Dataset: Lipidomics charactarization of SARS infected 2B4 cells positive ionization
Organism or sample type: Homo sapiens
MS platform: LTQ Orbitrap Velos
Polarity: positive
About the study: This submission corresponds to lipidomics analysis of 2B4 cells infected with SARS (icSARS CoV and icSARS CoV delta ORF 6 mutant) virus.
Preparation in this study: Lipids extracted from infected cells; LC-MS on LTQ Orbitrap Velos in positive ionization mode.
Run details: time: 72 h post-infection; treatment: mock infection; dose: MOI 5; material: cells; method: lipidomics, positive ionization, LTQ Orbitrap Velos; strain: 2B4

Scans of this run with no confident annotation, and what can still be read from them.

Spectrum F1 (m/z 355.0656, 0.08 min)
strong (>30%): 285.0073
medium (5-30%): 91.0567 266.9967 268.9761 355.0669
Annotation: Reads as siloxane background ion. (p = 0.95)

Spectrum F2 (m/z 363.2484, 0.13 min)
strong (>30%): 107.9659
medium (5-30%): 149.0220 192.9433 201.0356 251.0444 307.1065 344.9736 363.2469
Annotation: Ion formula probably C22H35O4+. A better scan would help confirm this.

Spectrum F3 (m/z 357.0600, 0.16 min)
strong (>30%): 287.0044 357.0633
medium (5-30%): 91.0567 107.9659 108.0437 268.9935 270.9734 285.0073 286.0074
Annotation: Reads as inorganic or metal-containing ion. A better scan would help confirm this. (p = 0.60)

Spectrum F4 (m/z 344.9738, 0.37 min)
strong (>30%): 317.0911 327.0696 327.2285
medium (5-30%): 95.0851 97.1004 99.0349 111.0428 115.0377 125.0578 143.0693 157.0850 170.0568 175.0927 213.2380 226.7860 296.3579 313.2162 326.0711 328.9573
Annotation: Fragments with one fitting formula: 143.0693 C7H11O3+, 115.0377 C5H7O3+, 97.1004 C7H13+, 95.0851 C7H11+. Formula: undetermined. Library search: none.

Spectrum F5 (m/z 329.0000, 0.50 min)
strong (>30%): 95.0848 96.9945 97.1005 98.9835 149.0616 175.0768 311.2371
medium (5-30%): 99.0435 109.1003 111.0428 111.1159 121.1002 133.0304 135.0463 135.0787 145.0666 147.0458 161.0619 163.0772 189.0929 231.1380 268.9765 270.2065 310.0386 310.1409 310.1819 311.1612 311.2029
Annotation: Fragments with one fitting formula: 121.1002 C9H13+, 111.1159 C8H15+, 109.1003 C8H13+, 99.0435 C5H7O2+, 97.1005 C7H13+, 95.0848 C7H11+. Formula: undetermined. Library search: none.

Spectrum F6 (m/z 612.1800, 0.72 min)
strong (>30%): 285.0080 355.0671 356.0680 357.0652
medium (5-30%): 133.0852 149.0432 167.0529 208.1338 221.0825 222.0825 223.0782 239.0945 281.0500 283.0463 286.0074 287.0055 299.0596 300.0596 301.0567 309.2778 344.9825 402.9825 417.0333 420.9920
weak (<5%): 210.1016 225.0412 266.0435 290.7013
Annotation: Reads as siloxane background ion. A better scan would help confirm this. (p = 0.93)

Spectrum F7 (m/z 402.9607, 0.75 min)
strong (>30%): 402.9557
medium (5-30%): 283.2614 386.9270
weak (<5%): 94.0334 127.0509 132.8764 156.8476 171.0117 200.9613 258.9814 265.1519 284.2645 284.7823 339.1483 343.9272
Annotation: Reads as inorganic or metal-containing ion. A better scan would help confirm this. (p = 0.73)

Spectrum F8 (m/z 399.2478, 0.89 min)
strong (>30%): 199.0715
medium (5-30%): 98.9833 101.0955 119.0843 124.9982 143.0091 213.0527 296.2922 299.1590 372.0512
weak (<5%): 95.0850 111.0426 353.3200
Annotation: [M+H]+ of C18H39O7P; best candidate, uncertain: Tri(butoxyethyl)phosphate, CCCCOCCOP(=O)(OCCOCCCC)OCCOCCCC. (p = 0.61).
Possible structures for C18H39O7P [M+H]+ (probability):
  61% Tri(butoxyethyl)phosphate, CCCCOCCOP(=O)(OCCOCCCC)OCCOCCCC
  5% tris[1-(2-methylpropoxy)ethyl] phosphate, CC(C)COC(C)OP(=O)(OC(C)OCC(C)C)OC(C)OCC(C)C
  3% tris[2-(2-methylpropoxy)ethyl] phosphate, CC(C)COCCOP(=O)(OCCOCC(C)C)OCCOCC(C)C
  31% other
Fragment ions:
  95.0850: C7H11+
  98.9833: H4O4P+
  101.0955: C6H13O+
  111.0426: C6H7O2+
  119.0843: C9H11+
  124.9982: C2H6O4P+
  143.0091: C2H8O5P+
  199.0715: C6H16O5P+
  299.1590: C12H28O6P+

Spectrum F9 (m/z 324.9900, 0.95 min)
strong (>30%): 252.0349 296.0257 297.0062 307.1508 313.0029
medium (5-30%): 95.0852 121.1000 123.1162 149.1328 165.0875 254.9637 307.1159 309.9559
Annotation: Fragments with one fitting formula: 123.1162 C9H15+, 121.1000 C9H13+, 95.0852 C7H11+. Formula: undetermined. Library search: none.

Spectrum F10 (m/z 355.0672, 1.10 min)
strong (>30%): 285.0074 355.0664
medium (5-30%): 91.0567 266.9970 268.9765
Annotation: Reads as siloxane background ion. (p = 0.95)

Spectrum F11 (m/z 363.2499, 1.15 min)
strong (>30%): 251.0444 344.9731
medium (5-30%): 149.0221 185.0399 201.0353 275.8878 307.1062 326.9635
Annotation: Ion formula probably C22H35O4+. Some main peaks are unassigned, so the spectrum may be mixed.

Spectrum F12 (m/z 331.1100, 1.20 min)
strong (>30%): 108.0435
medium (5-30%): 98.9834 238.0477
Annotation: Fragments with one fitting formula: 108.0435 C6H6NO+. Formula: undetermined. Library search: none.

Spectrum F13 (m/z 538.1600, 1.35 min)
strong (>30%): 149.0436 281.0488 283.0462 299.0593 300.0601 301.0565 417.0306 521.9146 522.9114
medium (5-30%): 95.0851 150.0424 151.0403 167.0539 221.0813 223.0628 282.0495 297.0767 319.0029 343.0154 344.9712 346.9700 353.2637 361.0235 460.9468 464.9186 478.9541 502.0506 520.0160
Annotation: Fragments with one fitting formula: 149.0436 C5H9O5+, 95.0851 C7H11+. Formula: undetermined. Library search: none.

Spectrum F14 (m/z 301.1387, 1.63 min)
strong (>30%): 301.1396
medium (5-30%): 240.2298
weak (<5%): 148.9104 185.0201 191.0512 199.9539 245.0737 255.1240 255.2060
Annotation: Ion formula probably C16H22NaO4+.

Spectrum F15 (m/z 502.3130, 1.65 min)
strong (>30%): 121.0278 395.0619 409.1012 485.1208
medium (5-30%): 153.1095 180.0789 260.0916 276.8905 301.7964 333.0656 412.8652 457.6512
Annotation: Ion formula probably C29H44NO6+. A better scan would help confirm this. Some main peaks are unassigned, so the spectrum may be mixed.

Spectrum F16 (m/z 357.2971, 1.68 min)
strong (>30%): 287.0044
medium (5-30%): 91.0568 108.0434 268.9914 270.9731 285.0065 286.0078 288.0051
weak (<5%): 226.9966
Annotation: Ion formula probably C21H41O4+. Some main peaks are unassigned, so the spectrum may be mixed.

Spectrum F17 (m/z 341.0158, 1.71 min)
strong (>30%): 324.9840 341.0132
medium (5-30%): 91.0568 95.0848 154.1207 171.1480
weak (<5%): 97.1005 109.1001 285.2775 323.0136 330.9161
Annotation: Fragments with one fitting formula: 109.1001 C8H13+, 97.1005 C7H13+, 95.0848 C7H11+. Formula: undetermined. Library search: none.

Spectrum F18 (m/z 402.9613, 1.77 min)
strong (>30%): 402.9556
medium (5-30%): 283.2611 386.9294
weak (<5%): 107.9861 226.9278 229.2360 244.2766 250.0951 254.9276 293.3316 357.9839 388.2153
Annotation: Reads as inorganic or metal-containing ion. A better scan would help confirm this. (p = 0.65)

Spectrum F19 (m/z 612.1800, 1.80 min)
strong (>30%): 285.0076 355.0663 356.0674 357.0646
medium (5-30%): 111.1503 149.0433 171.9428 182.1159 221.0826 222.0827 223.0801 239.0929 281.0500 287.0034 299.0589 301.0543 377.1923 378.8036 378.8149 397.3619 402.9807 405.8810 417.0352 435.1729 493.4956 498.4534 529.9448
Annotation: Reads as siloxane background ion. A better scan would help confirm this. (p = 0.93)
